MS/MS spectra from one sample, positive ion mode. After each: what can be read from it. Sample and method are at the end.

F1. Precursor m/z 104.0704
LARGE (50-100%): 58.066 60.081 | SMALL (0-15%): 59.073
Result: Likely formula C4H9NO2 ([M+H]+, ion C4H10NO2+). The spectrum may be mixed. Eluted at 25.3 min. Energy setting: 53.
Peak assignments: 58.066 C3H8N+; 60.081 C3H10N+

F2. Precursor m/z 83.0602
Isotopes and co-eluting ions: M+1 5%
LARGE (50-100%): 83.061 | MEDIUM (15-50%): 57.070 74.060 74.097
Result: Composition C4H7N2+; not identified further. This scan alone may not settle the call. Eluted at 25.3 min. Energy setting: 53.

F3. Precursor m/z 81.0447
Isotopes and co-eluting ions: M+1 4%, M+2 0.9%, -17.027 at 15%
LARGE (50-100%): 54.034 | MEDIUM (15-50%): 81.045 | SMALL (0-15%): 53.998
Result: Likely formula C4H4N2 ([M+H]+, ion C4H5N2+). Eluted at 25.3 min. Energy setting: 53.
Structure candidates for C4H4N2 [M+H]+, most likely first: Pyrimidine, c1cncnc1, p=29%; Pyridazine, c1ccnnc1, p=7%; Pyrazine, c1cnccn1, p=7%; none of these, p=57%
Peak assignments: 54.034 C3H4N+; 81.045 C4H5N2+ (precursor)

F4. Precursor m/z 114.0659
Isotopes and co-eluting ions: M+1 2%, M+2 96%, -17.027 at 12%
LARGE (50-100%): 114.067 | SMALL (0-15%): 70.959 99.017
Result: Composition C4H8N3O+; not identified further. This scan alone may not settle the call. Eluted at 25.3 min. Energy setting: 53.

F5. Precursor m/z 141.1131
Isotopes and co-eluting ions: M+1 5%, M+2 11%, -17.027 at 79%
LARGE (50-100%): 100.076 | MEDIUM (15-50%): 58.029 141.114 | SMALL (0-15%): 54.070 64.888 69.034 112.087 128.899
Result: Best ion formula, uncertain: C6H13N4+. Some main peaks are unassigned, so the spectrum may be mixed. Eluted at 25.3 min. Energy setting: 53.

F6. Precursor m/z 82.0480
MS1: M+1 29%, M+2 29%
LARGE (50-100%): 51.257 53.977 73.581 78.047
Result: Composition C4H5N2+; not identified further. What was isolated is the M+1 isotope of that ion. Eluted at 25.3 min. Energy setting: 53.

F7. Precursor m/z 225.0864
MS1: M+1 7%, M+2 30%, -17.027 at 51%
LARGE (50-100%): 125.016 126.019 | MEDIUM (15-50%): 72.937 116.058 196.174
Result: Composition C12H15ClNO+; not identified further. What was isolated is the M+1 isotope of that ion. Eluted at 25.4 min. Energy setting: 53.

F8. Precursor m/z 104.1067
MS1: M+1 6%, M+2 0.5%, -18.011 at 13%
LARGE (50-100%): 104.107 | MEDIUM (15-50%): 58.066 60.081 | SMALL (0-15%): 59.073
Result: Tentatively Choline, C[N+](C)(C)CCO (C5H14NO, [M]+). Class: Organonitrogen compounds. Eluted at 25.4 min. Energy setting: 53.
Structure candidates for C5H14NO [M]+, most likely first: Choline, C[N+](C)(C)CCO, p=67%; none of these, p=33%
Peak assignments: 58.066 C3H8N+; 60.081 C3H10N+; 104.107 C5H14NO+ (precursor)

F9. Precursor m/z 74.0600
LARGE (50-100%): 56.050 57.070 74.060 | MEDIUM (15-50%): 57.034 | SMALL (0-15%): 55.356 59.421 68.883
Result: Likely formula C3H7NO ([M+H]+, ion C3H8NO+). The spectrum may be mixed. Eluted at 25.4 min. Energy setting: 53.

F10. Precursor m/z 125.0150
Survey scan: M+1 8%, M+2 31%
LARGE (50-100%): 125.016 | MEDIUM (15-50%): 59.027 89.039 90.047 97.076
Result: Best ion formula, uncertain: C7H6Cl+. Eluted at 25.4 min. Energy setting: 53.

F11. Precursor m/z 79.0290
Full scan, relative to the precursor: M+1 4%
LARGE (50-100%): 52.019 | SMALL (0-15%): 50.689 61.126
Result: Likely formula C4H2N2 ([M+H]+, ion C4H3N2+). This scan alone may not settle the call. Eluted at 25.4 min. Energy setting: 53.
Structure candidates for C4H2N2 [M+H]+, most likely first: fumaronitrile, N#CC=CC#N, p=30%; 2-methylidenepropanedinitrile, C=C(C#N)C#N, p=4%; none of these, p=66%
Peak assignments: 52.019 C3H2N+

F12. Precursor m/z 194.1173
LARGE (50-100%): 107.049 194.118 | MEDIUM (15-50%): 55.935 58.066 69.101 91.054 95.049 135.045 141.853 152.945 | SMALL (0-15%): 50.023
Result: Neutral losses: C3H9N to 135.045. Formula: undetermined. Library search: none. Eluted at 25.4 min. Energy setting: 53.

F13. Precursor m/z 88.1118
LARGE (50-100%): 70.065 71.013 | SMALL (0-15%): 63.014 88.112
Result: Composition C5H14N+; not identified further. The spectrum may be mixed. Eluted at 25.4 min. Energy setting: 53.

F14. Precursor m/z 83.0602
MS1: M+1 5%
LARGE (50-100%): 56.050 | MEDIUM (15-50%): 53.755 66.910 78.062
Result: Likely formula C4H6N2 ([M+H]+, ion C4H7N2+). Eluted at 25.4 min. Energy setting: 53.
Structure candidates for C4H6N2 [M+H]+, most likely first: Fomepizole, Cc1cn[nH]c1, p=41%; 1-Methylimidazole, Cn1ccnc1, p=12%; 4-methylimidazole, Cc1cnc[nH]1, p=5%; none of these, p=42%
Peak assignments: 56.050 C3H6N+

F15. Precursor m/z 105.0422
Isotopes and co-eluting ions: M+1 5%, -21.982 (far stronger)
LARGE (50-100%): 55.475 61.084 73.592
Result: Composition C4H6N2Na+; not identified further. This ion alone may not settle the call. Eluted at 25.4 min. Energy setting: 53.

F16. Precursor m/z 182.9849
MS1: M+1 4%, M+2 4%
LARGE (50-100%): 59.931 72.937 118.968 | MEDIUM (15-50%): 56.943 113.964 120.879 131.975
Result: Likely inorganic or metal-containing ion. Eluted at 25.5 min. Energy setting: 53.

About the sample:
Species: Rattus norvegicus
Mass spectrometer: Thermo Q Exactive Orbitrap
This injection: dose: 15 mg/kg/day; health: chronic social isolation (depression model); treatment: fluoxetine; time: 3 weeks treatment; material: serum; group: Chronic social isolation
Dataset: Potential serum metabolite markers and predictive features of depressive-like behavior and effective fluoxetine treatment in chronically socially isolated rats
